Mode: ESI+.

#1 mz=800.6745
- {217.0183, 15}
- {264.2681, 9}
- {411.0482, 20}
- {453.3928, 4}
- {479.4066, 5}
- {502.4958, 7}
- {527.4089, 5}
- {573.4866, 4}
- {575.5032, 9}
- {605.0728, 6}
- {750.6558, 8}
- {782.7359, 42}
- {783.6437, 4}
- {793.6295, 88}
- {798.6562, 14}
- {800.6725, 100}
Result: Tentative composition C50H90NO6+. A better scan would help confirm this. Some main peaks are unassigned, so the spectrum may be mixed. RT = 9.4 min

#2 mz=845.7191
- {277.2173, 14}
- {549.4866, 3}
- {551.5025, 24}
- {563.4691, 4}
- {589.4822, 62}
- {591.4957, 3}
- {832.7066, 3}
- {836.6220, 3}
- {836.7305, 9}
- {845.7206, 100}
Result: Tentative composition C53H97O7+. RT = 9.4 min.
Peak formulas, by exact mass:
  277.2173 C18H29O2+
  549.4866 C35H65O4+
  551.5025 C35H67O4+
  563.4691 C35H63O5+
  589.4822 C37H65O5+
  591.4957 C37H67O5+
  845.7206 C53H97O7+ (precursor)

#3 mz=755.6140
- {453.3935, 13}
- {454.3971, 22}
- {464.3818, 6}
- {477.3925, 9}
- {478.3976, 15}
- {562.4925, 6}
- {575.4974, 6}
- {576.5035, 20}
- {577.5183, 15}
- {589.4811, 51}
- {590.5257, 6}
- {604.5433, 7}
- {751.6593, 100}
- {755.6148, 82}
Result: Ion formula C46H84NaO6+; adduct and structure open. Another ion of the same compound would help confirm this. RT = 9.4 min

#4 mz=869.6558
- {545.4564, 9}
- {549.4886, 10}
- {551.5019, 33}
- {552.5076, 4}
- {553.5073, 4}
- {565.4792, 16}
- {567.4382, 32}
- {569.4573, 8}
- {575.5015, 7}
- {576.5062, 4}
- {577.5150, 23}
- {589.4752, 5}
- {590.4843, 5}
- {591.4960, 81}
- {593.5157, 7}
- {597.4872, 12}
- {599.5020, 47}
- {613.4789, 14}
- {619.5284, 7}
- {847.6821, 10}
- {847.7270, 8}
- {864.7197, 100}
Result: Tentative composition C55H90NaO6+. Another ion of the same compound would help confirm this. Estimated probability 0.68. RT = 9.4 min.
Peak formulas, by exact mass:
  577.5150 C35H70NaO4+
  613.4789 C37H66NaO5+

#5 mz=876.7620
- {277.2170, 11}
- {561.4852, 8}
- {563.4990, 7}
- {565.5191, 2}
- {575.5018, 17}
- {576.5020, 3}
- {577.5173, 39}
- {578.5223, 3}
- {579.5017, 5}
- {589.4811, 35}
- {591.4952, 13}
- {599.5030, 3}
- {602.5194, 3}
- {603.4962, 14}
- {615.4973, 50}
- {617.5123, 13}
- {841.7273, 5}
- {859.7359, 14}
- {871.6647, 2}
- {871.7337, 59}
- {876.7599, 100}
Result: Tentative composition C54H102NO7+. Estimated probability 0.55. RT = 9.4 min.
Peak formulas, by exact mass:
  277.2170 C18H29O2+
  561.4852 C36H65O4+
  565.5191 C36H69O4+
  575.5018 C37H67O4+
  576.5020 C36H66NO4+
  577.5173 C37H69O4+
  579.5017 C36H67O5+
  589.4811 C37H65O5+
  603.4962 C38H67O5+
  617.5123 C39H69O5+
  841.7273 C54H97O6+ loss of H2O + NH3
  859.7359 C54H99O7+ loss of NH3
  876.7599 C54H102NO7+ (precursor)

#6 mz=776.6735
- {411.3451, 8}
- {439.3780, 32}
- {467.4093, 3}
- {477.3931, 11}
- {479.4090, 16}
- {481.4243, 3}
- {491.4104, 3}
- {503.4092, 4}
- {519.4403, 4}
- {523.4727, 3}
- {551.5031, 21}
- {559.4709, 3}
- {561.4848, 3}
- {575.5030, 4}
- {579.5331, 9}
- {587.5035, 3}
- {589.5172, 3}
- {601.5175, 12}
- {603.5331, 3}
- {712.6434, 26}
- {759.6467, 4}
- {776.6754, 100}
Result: Tentative composition C48H90NO6+. Estimated probability 0.51. RT = 9.5 min.
Peak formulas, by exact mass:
  411.3451 C25H47O4+
  439.3780 C27H51O4+
  467.4093 C29H55O4+
  477.3931 C30H53O4+
  479.4090 C30H55O4+
  481.4243 C30H57O4+
  491.4104 C31H55O4+
  503.4092 C32H55O4+
  519.4403 C33H59O4+
  523.4727 C33H63O4+
  551.5031 C35H67O4+
  559.4709 C36H63O4+
  575.5030 C37H67O4+
  579.5331 C37H71O4+
  587.5035 C38H67O4+
  589.5172 C38H69O4+
  601.5175 C39H69O4+
  603.5331 C39H71O4+
  712.6434 C43H86NO6+ loss of C5H4
  759.6467 C48H87O6+ loss of NH3
  776.6754 C48H90NO6+ (precursor)

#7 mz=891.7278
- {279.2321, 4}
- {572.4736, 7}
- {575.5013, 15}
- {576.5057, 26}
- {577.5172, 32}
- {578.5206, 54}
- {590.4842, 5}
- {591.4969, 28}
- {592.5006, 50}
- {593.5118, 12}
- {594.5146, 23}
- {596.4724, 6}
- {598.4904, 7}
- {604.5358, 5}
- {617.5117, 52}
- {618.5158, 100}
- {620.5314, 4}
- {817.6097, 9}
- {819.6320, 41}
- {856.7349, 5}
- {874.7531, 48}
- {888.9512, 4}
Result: Tentative composition C57H96NO6+. What was isolated is the M+1 isotope of that ion. RT = 9.5 min

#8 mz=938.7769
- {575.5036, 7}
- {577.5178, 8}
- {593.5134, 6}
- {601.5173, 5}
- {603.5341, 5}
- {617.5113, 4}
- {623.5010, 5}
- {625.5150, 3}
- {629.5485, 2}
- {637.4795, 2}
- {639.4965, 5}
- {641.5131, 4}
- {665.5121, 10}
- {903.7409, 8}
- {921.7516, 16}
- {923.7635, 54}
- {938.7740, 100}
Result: Mass differences fit NH3 to 921.7516, H2O + NH3 to 903.7409. RT = 9.5 min

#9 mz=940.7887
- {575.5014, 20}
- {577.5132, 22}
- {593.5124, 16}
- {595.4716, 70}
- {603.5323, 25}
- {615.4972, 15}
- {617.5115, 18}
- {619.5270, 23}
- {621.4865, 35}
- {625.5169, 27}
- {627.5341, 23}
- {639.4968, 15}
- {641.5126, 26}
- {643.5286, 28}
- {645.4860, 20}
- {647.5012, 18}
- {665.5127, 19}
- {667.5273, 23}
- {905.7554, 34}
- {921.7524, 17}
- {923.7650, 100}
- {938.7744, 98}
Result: Mass differences fit NH3 to 923.7650, H2O + NH3 to 905.7554. RT = 9.5 min

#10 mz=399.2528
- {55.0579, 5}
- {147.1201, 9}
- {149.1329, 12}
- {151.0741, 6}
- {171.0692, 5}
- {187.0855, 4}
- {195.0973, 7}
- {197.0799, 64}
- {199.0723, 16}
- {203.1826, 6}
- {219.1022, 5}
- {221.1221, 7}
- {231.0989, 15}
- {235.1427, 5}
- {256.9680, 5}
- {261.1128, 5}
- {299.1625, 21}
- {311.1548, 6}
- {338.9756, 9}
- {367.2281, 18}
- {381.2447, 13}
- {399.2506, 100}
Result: Tentative composition C25H35O4+. Estimated probability 0.84. RT = 9.5 min.
Possible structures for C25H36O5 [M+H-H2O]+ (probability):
  11% manoalide, CC(=CCCC1=CCC(C2=CC(=O)OC2O)OC1O)CCC1=C(C)CCCC1(C)C
  89% none of these
Peak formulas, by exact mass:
  149.1329 C11H17+
  197.0799 C10H13O4+
  219.1022 C13H15O3+
  261.1128 C15H17O4+
  367.2281 C24H31O3+ loss of CH4O
  381.2447 C25H33O3+ loss of H2O
  399.2506 C25H35O4+ (precursor)

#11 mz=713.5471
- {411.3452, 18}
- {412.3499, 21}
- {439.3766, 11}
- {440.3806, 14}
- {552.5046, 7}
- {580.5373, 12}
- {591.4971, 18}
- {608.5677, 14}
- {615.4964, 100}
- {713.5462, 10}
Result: Tentative composition C48H73O4+. A better scan would help confirm this. Estimated probability 0.75. RT = 9.5 min.
Peak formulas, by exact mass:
  411.3452 C25H47O4+
  439.3766 C27H51O4+
  615.4964 C46H63+ loss of C2H10O4
  713.5462 C48H73O4+ (precursor)

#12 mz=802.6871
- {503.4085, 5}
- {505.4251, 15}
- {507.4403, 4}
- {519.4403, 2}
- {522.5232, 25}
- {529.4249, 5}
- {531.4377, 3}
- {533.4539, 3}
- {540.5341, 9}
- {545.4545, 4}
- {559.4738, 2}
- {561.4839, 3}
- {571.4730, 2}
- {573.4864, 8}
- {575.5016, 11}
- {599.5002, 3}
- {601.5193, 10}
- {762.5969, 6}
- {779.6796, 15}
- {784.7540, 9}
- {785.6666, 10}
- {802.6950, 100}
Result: Tentative composition C50H92NO6+. A better scan would help confirm this. Estimated probability 0.69. RT = 9.5 min.
Peak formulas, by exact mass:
  503.4085 C32H55O4+
  505.4251 C32H57O4+
  507.4403 C32H59O4+
  519.4403 C33H59O4+
  522.5232 C34H68NO2+
  529.4249 C34H57O4+
  533.4539 C34H61O4+
  540.5341 C34H70NO3+
  545.4545 C35H61O4+
  559.4738 C36H63O4+
  571.4730 C37H63O4+
  573.4864 C37H65O4+
  575.5016 C37H67O4+
  601.5193 C39H69O4+
  785.6666 C50H89O6+ loss of NH3
  802.6950 C50H92NO6+ (precursor)

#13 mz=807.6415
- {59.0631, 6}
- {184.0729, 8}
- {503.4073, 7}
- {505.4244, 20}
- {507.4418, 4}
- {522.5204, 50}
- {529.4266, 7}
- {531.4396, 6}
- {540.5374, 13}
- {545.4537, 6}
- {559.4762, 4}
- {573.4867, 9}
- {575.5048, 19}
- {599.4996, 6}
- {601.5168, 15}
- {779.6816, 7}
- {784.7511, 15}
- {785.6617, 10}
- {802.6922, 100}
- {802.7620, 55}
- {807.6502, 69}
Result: Tentative composition C50H88NaO6+. Another ion of the same compound would help confirm this. RT = 9.5 min

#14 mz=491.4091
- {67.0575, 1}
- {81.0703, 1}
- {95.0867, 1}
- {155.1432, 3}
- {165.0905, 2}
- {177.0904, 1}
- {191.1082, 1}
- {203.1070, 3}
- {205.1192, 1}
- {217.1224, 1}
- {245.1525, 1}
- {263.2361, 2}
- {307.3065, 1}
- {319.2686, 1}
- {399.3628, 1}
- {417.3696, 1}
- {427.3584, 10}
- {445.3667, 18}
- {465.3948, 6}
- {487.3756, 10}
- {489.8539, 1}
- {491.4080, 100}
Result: Tentative composition C31H55O4+. Estimated probability 0.80. RT = 9.6 min.
Peak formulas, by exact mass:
  81.0703 C6H9+
  155.1432 C10H19O+
  165.0905 C10H13O2+
  177.0904 C11H13O2+
  203.1070 C13H15O2+
  217.1224 C14H17O2+
  245.1525 C16H21O2+
  263.2361 C18H31O+
  399.3628 C28H47O+ loss of C3H8O3
  427.3584 C29H47O2+ loss of C2H8O2
  445.3667 C29H49O3+ loss of C2H6O
  465.3948 C29H53O4+ loss of C2H2
  491.4080 C31H55O4+ (precursor)

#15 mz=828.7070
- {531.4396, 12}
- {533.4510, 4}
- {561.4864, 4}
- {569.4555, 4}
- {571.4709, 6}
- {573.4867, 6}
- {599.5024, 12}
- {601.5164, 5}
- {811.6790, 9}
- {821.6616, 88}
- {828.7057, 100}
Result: Tentative composition C52H94NO6+. RT = 9.6 min

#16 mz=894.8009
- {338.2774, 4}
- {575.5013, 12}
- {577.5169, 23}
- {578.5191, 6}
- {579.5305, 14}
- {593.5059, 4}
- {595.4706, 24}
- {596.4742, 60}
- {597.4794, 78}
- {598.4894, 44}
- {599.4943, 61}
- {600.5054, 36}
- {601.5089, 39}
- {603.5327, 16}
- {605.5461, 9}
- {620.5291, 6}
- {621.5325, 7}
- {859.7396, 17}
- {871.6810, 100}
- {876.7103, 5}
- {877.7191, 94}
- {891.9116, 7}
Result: Tentative composition C55H106NO7+. What was isolated is the M+2 isotope of that ion. RT = 9.6 min

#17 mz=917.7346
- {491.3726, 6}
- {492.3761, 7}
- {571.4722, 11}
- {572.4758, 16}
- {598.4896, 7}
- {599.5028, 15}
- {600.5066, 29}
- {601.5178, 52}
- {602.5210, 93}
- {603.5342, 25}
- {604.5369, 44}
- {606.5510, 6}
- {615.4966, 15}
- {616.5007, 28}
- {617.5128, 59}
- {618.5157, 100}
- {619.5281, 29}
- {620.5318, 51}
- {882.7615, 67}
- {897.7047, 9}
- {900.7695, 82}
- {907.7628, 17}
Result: Ion formula C59H98NO6+; adduct and structure open. What was isolated is the M+1 isotope of that ion. RT = 9.6 min

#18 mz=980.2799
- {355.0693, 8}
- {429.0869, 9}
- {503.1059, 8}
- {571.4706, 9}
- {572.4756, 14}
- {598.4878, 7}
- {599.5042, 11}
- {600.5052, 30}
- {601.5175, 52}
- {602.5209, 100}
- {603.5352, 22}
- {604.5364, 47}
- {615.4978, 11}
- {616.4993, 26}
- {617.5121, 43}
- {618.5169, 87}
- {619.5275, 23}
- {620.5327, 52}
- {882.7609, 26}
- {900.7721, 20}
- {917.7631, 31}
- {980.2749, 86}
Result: Likely siloxane background ion. A better scan would help confirm this. Estimated probability 0.93. RT = 9.6 min

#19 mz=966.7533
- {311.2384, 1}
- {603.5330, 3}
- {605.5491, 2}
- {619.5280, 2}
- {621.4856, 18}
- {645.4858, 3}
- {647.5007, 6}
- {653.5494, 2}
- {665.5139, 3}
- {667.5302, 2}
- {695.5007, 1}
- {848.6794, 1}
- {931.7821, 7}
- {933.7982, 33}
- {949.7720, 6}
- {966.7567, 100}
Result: Ion formula C63H100NO6+; adduct and structure open. RT = 9.7 min

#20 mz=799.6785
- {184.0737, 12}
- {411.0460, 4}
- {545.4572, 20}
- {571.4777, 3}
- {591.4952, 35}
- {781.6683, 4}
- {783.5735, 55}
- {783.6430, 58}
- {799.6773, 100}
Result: Tentative composition C51H91O6+. RT = 9.7 min

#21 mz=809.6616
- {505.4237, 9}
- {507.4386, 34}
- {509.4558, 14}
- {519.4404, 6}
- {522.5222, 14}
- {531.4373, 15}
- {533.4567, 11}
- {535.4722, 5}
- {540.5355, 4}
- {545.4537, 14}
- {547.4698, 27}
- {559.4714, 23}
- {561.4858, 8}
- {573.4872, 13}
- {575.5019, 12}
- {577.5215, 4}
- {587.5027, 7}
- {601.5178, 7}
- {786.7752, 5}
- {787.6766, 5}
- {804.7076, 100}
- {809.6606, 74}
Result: Ion formula C50H90NaO6+; adduct and structure open. Another ion of the same compound would help confirm this. Estimated probability 0.96. RT = 9.7 min.
Peak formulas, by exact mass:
  531.4373 C32H60NaO4+
  577.5215 C37H69O4+
  809.6606 C50H90NaO6+ (precursor)

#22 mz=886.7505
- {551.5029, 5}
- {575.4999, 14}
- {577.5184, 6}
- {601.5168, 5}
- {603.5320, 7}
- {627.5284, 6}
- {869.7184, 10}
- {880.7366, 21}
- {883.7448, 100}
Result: Ion formula C55H100NO7+; adduct and structure open. A better scan would help confirm this. RT = 9.8 min

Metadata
Source: Rattus norvegicus
Preparation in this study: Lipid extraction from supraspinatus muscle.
Health: rotator cuff tear
Setting: right shoulder
Time: 60 days after surgery
Material: supraspinatus muscle
Data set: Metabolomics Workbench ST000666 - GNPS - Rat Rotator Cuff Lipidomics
